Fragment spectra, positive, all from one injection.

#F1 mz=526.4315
526.428	959	C27H60NO8+ precursor
510.408	62
509.405	134	C27H57O8+
329.200	34
328.203	140
327.201	999	C14H31O8+
239.150	39
177.111	151
133.085	276
89.059	70
ID: Likely formula C27H56O8 ([M+NH4]+, ion C27H60NO8+). Class: Organooxygen compounds. Retention time: 6.9 min.

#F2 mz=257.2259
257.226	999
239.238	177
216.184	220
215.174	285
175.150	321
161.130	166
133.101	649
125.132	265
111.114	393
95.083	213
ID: Best ion formula, uncertain: C19H29+. A better scan would help confirm this. Retention time: 6.9 min.

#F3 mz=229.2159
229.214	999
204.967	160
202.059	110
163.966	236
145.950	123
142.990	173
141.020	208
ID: Composition C14H29O2+; not identified further. A better scan would help confirm this. Retention time: 7.0 min.

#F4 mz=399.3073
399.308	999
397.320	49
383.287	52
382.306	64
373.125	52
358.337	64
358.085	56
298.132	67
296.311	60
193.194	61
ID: Composition C21H44NaO5+; not identified further. This ion alone may not settle the call. Retention time: 7.0 min.

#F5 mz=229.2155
229.216	999	C14H29O2+ precursor
211.204	42	C14H27O+
145.125	25
125.118	26
123.121	27
104.074	30
103.077	55	C5H11O2+
93.069	26	C7H9+
89.059	56
85.103	61
ID: Likely formula C14H28O2 ([M+H]+, ion C14H29O2+). Class: Fatty Acyls. Retention time: 7.0 min.
Ranked candidates for C14H28O2 [M+H]+: Ethyl dodecanoate, CCCCCCCCCCCC(=O)OCC (0.38) | Methyl tridecanoate, CCCCCCCCCCCCC(=O)OC (0.11) | other (0.51)

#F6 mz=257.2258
257.226	999	C19H29+ precursor
229.152	62
187.148	170	C14H19+
175.147	326	C13H19+
163.164	30
161.145	114
147.117	213	C11H15+
123.112	56
107.085	101	C8H11+
91.054	90	C7H7+
ID: Best ion formula, uncertain: C19H29+. Retention time: 7.0 min.

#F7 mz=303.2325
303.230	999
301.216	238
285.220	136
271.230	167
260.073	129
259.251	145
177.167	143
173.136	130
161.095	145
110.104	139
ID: Best ion formula, uncertain: C20H31O2+. Retention time: 7.1 min.

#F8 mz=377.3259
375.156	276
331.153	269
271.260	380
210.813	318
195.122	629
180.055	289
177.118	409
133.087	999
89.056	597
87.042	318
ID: Best ion formula, uncertain: C21H45O5+. A better scan would help confirm this. Some main peaks are unassigned, so the spectrum may be mixed. Retention time: 7.1 min.

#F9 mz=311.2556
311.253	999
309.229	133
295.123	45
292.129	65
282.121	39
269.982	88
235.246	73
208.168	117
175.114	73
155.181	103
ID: Composition C17H36NaO3+; not identified further. This ion alone may not settle the call. Retention time: 7.1 min.

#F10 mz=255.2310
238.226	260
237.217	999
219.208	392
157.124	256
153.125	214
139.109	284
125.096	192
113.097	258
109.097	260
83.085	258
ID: Likely formula C16H30O2 ([M+H]+, ion C16H31O2+). Retention time: 7.2 min.

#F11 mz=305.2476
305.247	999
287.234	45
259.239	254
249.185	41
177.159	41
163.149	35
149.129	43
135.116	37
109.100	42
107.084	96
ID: Composition C20H33O2+; not identified further. Retention time: 7.2 min.

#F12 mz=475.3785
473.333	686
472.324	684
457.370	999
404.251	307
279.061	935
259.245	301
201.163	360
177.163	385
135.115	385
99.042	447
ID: Best ion formula, uncertain: C30H51O4+. Some main peaks are unassigned, so the spectrum may be mixed. Retention time: 7.3 min.

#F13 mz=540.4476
540.448	999	C28H62NO8+ precursor
525.429	47
524.426	227
523.421	627	C28H59O8+
497.358	84
329.303	32
327.200	50	C14H31O8+
177.112	88
133.085	127
89.057	52
ID: [M+NH4]+ of C28H58O8; a weak lead is CCCCCCCCCCCCCCOCCOCCOCCOCCOCCOCCOCCO or something close to it. Retention time: 7.3 min.
Ranked candidates for C28H58O8 [M+NH4]+: CCCCCCCCCCCCCCOCCOCCOCCOCCOCCOCCOCCO (0.62) | other (0.38)

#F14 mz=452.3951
436.368	213
435.371	999	C24H51O6+
413.184	130
391.343	200	C22H47O5+
251.047	152
219.176	127	C15H23O+
197.228	154	C14H29+
193.126	114
163.108	134
127.113	114	C8H15O+
ID: Likely formula C24H50O6 ([M+NH4]+, ion C24H54NO6+). Class: Organooxygen compounds. A better scan would help confirm this. Retention time: 7.4 min.
Ranked candidates for C24H50O6 [M+NH4]+: CCCCCCCCCCCCCCOCCOCCOCCOCCOCCO (0.47) | other (0.53)

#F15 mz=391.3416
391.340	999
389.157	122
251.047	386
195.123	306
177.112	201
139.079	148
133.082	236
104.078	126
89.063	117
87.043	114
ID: Best ion formula, uncertain: C22H47O5+. A better scan would help confirm this. Retention time: 7.4 min.

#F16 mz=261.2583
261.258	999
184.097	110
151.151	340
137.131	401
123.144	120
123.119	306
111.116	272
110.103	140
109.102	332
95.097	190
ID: Best ion formula, uncertain: C19H33+. Retention time: 7.6 min.

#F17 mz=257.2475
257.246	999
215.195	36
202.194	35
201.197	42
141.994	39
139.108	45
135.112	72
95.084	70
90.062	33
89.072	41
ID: Best ion formula, uncertain: C16H33O2+. A better scan would help confirm this. Retention time: 7.7 min.

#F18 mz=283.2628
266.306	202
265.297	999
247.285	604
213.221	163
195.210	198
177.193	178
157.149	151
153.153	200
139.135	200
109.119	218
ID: Composition C18H35O2+; not identified further. A better scan would help confirm this. Some main peaks are unassigned, so the spectrum may be mixed. Retention time: 7.8 min.

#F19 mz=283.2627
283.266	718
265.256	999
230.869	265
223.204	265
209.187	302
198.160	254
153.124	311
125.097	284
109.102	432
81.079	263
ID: Best ion formula, uncertain: C18H35O2+. Some main peaks are unassigned, so the spectrum may be mixed. Retention time: 7.8 min.

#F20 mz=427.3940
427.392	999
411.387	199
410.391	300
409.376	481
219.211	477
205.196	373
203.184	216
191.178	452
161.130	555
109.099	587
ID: Composition C30H51O+; not identified further. Retention time: 7.9 min.

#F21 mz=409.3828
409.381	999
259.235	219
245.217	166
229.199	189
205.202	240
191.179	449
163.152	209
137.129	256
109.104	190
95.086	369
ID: Best ion formula, uncertain: C30H49+. Retention time: 8.0 min.

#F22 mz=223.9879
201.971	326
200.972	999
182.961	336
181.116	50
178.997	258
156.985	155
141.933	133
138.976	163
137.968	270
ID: Reads as inorganic or metal-containing ion. Retention time: 8.1 min.

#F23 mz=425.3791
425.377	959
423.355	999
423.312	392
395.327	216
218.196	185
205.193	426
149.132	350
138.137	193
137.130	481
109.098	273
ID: Best ion formula, uncertain: C30H49O+. A better scan would help confirm this. Retention time: 8.1 min.

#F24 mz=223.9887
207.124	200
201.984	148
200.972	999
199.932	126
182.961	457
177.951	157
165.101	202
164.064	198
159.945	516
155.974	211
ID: Reads as inorganic or metal-containing ion. A better scan would help confirm this. Retention time: 8.2 min.

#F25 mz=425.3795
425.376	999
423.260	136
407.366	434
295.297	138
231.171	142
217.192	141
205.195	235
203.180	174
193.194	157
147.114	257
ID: Best ion formula, uncertain: C30H49O+. Retention time: 8.2 min.

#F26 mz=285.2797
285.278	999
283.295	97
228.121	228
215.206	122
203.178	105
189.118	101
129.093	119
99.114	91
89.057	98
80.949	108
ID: Composition C18H37O2+; not identified further. A better scan would help confirm this. Retention time: 8.2 min.

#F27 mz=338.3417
338.342	999	C22H44NO+ precursor
322.325	31
321.316	139	C22H41O+
303.305	51	C22H39+
254.250	22	C16H32NO+
226.217	24	C14H28NO+
198.184	31	C12H24NO+
135.115	50	C10H15+
111.115	30	C8H15+
95.088	20
ID: Probably FA 22:1 amide, C22H43NO, as [M+H]+. Retention time: 8.4 min.

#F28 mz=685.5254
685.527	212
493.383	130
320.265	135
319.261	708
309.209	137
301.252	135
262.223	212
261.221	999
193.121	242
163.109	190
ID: No confident match or formula. Retention time: 8.6 min.

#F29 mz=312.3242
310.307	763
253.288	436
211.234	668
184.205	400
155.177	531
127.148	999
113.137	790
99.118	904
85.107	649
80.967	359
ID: Best ion formula, uncertain: C20H42NO+. A better scan would help confirm this. Retention time: 8.6 min.

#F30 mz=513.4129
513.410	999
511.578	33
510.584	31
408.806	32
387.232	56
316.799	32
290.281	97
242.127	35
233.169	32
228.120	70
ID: Composition C28H58NaO6+; not identified further. This ion alone may not settle the call. Retention time: 8.6 min.

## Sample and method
Species: Homo sapiens
Mass spectrometer: maXis
Study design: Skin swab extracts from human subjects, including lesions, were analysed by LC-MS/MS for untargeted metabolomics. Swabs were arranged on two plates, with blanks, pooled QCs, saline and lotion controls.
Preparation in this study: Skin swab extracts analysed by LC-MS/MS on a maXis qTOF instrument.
Material: skin swab extract
Title: skin swabs
MassIVE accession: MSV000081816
